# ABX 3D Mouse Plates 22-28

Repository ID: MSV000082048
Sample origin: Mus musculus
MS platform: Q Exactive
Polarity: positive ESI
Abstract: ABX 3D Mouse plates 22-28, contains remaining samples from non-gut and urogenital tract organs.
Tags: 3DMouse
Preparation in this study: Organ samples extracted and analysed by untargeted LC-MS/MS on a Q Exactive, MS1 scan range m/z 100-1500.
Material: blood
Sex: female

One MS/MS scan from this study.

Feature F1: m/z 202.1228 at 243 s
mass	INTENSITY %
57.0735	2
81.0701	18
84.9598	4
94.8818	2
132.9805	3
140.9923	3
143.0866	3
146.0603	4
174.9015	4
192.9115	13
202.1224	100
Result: The ion is C13H16NO+. A better scan would help confirm this.
